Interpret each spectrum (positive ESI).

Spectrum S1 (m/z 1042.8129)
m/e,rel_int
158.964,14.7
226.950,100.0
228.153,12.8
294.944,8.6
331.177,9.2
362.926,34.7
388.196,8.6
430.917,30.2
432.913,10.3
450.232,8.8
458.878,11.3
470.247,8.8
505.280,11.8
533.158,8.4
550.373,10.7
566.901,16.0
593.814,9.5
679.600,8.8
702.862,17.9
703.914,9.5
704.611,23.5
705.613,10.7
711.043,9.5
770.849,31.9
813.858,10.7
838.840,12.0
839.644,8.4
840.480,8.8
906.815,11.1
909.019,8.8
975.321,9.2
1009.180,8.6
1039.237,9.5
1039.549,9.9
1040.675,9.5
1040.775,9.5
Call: Tentative composition C64H109NNaO8+. This ion alone may not settle the call. Much of the strong signal is not assigned to this ion. Eluted at 12.4 min.

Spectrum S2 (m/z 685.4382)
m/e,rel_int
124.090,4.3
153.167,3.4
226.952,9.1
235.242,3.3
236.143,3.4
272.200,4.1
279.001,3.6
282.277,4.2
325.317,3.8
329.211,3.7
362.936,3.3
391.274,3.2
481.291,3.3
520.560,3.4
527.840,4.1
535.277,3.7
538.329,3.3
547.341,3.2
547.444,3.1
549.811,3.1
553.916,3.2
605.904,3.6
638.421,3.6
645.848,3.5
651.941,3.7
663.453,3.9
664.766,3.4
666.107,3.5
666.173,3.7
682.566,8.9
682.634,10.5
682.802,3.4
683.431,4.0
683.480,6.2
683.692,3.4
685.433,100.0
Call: Ion formula C42H63NaO4P+; adduct and structure open. This ion alone may not settle the call. Eluted at 12.2 min.

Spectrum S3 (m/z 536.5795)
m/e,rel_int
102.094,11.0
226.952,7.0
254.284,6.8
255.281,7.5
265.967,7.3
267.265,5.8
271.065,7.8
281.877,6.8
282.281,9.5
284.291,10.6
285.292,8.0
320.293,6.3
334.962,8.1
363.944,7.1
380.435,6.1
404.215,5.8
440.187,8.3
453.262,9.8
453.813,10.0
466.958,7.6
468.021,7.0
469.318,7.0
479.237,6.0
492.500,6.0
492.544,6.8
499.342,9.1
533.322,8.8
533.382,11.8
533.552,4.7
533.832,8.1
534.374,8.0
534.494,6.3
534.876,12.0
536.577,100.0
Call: Tentative composition C36H74NO+. This scan alone may not settle the call. Eluted at 12.2 min.

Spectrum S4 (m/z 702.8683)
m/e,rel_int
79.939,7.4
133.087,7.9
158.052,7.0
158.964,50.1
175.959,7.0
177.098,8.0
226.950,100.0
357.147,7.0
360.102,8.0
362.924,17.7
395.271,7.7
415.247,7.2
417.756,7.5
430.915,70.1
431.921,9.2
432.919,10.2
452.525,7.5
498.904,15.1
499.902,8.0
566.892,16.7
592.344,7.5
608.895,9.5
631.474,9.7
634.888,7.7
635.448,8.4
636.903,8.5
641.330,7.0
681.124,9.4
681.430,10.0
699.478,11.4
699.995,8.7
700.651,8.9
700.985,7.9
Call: Probably not a sample metabolite as such: salt cluster ion, C10H6O16F6Na9+. Confidence 0.91. Eluted at 12.2 min.

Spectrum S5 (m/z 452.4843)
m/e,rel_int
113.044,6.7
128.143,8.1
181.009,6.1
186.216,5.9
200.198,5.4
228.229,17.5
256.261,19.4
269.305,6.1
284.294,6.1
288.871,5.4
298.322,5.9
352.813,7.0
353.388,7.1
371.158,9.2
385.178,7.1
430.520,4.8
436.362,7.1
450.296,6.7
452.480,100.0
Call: Tentative composition C30H62NO+. This scan alone may not settle the call. Eluted at 12.3 min.

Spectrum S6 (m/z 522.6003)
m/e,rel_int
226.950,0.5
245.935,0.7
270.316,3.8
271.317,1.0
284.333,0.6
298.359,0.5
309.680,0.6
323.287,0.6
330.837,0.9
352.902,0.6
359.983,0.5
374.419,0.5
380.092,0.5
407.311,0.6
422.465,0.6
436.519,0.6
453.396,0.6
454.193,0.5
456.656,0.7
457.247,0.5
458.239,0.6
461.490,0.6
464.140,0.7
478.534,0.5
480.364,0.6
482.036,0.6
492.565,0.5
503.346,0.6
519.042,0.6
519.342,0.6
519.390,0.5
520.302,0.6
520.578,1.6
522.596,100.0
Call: Tentative composition C36H76N+. This scan alone may not settle the call. Eluted at 12.3 min.

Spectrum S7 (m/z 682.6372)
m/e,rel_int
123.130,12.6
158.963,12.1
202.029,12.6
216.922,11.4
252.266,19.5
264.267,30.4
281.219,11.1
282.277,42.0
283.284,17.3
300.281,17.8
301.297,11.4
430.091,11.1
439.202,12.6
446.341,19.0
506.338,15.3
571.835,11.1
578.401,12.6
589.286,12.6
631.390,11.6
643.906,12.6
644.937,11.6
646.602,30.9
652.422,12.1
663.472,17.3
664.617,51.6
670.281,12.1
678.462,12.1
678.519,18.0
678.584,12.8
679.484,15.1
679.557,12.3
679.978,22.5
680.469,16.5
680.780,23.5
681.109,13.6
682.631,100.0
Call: Tentative composition C42H84NO5+. Much of the strong signal is not assigned to this ion. Eluted at 12.3 min.

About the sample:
Species: Cyanobacteria
Mass spectrometer: maXis
Preparation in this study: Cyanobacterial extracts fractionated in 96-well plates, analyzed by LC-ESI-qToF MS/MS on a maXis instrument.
Study design: A library of chromatographic fractions from cyanobacteria collections was profiled by LC-MS/MS for molecular networking and natural product discovery. Runs are plate-well fractions plus DMSO and solvent blanks; no treatment comparison is designed.
Method: LC-ESI-qToF MS/MS, maXis
Dataset: Cyanobacteria
